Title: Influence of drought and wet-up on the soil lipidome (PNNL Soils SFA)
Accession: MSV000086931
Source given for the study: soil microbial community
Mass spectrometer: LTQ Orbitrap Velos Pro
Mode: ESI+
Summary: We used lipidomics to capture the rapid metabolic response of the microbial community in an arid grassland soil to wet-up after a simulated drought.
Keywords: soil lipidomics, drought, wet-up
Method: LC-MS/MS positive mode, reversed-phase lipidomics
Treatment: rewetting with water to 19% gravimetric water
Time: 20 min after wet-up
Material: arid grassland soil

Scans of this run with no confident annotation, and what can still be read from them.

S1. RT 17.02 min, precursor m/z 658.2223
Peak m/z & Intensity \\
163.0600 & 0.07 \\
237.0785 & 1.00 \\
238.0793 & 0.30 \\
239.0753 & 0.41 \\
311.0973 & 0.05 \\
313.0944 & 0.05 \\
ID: Ranked ion formulas (unconfirmed): C34H37NNaO11+, score 0.18. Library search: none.

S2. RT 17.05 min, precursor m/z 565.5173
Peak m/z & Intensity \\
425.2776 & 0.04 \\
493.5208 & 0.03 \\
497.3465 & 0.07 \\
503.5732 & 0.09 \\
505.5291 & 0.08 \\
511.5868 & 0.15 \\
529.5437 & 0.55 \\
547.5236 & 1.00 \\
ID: Composition C36H69O4+; not identified further. A better scan would help confirm this. Some main peaks are unassigned, so the spectrum may be mixed.

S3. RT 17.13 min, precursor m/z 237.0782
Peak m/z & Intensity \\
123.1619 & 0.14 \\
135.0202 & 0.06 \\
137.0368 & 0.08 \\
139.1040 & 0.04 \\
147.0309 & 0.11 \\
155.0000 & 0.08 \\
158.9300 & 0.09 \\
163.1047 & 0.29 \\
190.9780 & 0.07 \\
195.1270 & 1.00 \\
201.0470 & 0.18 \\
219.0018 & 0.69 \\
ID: Best ion formula, uncertain: C12H14ClN2O+. A better scan would help confirm this. Some main peaks are unassigned, so the spectrum may be mixed.

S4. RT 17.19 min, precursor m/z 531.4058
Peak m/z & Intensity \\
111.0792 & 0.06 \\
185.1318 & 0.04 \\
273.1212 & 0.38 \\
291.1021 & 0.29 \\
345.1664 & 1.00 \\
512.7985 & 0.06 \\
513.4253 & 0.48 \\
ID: Best ion formula, uncertain: C30H59O5S+. A better scan would help confirm this. Some main peaks are unassigned, so the spectrum may be mixed.

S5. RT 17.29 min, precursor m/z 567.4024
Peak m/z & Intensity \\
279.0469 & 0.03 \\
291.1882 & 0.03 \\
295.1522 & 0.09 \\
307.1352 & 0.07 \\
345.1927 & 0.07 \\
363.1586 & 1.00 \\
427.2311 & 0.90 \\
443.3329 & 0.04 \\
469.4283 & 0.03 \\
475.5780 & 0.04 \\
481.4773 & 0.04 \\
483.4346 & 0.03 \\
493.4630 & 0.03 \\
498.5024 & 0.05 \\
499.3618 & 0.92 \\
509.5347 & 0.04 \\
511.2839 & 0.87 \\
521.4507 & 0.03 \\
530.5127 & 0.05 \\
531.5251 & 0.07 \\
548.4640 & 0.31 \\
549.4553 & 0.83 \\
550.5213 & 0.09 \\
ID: Best ion formula, uncertain: C36H55O5+. A better scan would help confirm this. Some main peaks are unassigned, so the spectrum may be mixed.

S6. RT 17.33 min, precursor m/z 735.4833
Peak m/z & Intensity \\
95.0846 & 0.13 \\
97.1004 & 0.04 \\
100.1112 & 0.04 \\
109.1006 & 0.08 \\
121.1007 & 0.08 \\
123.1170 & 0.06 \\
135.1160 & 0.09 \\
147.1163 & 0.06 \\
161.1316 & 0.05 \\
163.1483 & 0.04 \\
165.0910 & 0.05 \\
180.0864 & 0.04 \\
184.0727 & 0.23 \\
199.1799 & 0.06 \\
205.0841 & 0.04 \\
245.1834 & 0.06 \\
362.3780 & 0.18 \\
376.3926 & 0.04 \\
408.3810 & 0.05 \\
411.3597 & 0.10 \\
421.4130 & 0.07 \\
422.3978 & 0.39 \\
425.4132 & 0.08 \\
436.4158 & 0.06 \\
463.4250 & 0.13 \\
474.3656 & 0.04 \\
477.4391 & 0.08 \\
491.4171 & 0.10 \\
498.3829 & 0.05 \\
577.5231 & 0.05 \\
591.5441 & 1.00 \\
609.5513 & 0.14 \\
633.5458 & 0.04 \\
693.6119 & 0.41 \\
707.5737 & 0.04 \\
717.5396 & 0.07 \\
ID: Small ions: 165.0910 C10H13O2+, 147.1163 C11H15+, 135.1160 C10H15+, 123.1170 C9H15+, 121.1007 C9H13+, 109.1006 C8H13+, 95.0846 C7H11+. No confident formula. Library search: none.

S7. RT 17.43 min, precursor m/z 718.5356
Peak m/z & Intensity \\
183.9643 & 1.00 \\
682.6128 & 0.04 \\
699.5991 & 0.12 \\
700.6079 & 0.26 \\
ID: Best ion formula, uncertain: C39H77NO8P+. A better scan would help confirm this. Estimated probability 0.73.
Fragment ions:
  183.9643 C2H3NO7P+

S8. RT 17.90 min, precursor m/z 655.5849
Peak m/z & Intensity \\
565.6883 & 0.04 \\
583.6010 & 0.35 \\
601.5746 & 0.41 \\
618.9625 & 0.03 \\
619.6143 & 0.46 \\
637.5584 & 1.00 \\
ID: Reads as inorganic or metal-containing ion. Estimated probability 0.65.

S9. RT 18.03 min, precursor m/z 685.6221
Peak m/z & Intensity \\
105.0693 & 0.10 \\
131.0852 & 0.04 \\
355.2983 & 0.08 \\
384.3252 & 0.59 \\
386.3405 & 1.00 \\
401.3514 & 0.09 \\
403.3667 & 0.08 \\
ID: Best ion formula, uncertain: C44H81N2O3+. Estimated probability 0.67.
Fragment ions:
  403.3667 C26H47N2O+
  401.3514 C26H45N2O+
  386.3405 C26H44NO+
  384.3252 C26H42NO+
  355.2983 C25H39O+
  105.0693 C8H9+
Possible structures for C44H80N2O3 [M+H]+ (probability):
  CCCCCCCCCCCCCCCCCC(=O)NCc1cccc(CNC(=O)CCCCCCCCCCC(O)CCCCCC)c1 (0.15)
  CCCCCCCCCCCCCCCCCC(=O)NCc1ccc(CNC(=O)CCCCCCCCCCC(O)CCCCCC)cc1 (in silico) (0.04)
  none of these (0.81)

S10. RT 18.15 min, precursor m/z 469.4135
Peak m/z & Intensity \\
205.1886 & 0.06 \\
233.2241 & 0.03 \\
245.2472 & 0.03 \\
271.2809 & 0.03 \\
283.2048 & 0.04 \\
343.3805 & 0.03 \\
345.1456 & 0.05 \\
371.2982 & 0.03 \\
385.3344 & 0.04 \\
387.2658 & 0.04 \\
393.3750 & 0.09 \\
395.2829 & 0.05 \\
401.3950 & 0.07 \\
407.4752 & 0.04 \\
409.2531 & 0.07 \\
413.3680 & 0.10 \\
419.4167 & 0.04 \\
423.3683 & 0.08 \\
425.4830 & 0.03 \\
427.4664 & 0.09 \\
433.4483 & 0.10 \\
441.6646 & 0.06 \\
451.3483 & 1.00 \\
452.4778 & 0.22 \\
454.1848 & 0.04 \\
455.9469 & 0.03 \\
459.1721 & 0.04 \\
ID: Composition C31H53N2O+; not identified further. A better scan would help confirm this. Some main peaks are unassigned, so the spectrum may be mixed.

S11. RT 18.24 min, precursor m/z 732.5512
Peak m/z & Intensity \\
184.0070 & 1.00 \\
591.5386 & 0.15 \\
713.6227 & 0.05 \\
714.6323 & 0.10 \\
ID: Best ion formula, uncertain: C40H79NO8P+. Likely class: Glycerophospholipids. Estimated probability 0.82.

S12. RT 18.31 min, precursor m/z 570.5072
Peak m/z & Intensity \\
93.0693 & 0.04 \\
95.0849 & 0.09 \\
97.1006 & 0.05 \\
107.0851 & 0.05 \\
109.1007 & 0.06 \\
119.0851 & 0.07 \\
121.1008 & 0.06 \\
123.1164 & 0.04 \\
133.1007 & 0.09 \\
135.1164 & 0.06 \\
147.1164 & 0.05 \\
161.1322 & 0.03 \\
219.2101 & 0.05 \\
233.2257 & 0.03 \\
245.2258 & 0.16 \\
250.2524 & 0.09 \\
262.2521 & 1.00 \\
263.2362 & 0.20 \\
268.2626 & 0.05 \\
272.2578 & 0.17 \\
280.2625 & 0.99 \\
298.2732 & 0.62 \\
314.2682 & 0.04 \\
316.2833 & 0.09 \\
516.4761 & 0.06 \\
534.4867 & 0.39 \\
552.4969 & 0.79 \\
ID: Ion C34H68NO5+, likely [M+H]+ of C34H67NO5; structure open. Estimated probability 0.97.
Fragment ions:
  552.4969 C34H66NO4+ loss of H2O
  534.4867 C34H64NO3+ loss of 2 H2O
  516.4761 C34H62NO2+ loss of 3 H2O
  316.2833 C18H38NO3+
  298.2732 C18H36NO2+
  280.2625 C18H34NO+
  272.2578 C16H34NO2+
  268.2626 C17H34NO+
  263.2362 C18H31O+
  262.2521 C18H32N+
  250.2524 C17H32N+
  245.2258 C18H29+
  219.2101 C16H27+
  147.1164 C11H15+
  135.1164 C10H15+
  133.1007 C10H13+
  121.1008 C9H13+
  119.0851 C9H11+
  109.1007 C8H13+
  107.0851 C8H11+
  97.1006 C7H13+
  95.0849 C7H11+

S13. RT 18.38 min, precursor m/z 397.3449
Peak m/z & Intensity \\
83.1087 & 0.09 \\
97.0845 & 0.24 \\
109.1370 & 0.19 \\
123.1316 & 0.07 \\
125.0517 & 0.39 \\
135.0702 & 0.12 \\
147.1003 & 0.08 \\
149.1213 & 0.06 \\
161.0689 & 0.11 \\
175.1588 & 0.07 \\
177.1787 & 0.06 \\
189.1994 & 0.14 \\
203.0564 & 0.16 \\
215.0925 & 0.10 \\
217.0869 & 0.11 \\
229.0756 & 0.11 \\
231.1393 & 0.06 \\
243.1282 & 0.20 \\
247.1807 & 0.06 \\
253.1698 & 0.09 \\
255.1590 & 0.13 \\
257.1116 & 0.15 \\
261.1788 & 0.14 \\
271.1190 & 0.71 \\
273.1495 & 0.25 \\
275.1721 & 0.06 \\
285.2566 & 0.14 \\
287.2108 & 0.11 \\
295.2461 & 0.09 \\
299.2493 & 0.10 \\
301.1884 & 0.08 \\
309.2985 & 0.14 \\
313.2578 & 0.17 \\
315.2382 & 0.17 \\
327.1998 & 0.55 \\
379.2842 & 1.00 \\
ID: Composition C28H45O+; not identified further. A better scan would help confirm this. Some main peaks are unassigned, so the spectrum may be mixed.

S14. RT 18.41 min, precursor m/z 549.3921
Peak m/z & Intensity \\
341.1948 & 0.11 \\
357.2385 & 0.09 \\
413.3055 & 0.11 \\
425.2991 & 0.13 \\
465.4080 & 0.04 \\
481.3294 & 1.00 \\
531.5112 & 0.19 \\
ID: Best ion formula, uncertain: C36H53O4+. Likely class: Prenol lipids. A better scan would help confirm this. Estimated probability 0.78.
Fragment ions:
  481.3294 C31H45O4+ loss of C5H8
  413.3055 C27H41O3+

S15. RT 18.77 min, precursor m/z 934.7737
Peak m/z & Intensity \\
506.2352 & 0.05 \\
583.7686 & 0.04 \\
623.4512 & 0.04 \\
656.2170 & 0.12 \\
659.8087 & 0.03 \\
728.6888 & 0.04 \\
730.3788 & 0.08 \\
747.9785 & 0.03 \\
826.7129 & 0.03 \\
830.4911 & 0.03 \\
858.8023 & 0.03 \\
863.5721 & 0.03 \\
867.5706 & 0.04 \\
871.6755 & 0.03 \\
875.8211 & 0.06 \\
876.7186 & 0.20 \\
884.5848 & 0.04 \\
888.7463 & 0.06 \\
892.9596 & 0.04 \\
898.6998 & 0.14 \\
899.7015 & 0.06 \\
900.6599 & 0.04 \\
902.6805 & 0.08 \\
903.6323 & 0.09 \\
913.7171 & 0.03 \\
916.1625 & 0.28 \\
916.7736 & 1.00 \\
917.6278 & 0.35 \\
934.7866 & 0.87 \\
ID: Best ion formula, uncertain: C60H102NO6+. What was isolated is the M+2 isotope of that ion.

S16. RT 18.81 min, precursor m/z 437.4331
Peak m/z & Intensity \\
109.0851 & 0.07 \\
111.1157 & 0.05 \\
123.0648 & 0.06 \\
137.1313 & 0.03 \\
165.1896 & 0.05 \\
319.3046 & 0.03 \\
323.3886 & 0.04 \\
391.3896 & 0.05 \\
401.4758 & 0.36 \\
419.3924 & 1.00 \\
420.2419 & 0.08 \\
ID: Best ion formula, uncertain: C29H57O2+. A better scan would help confirm this.
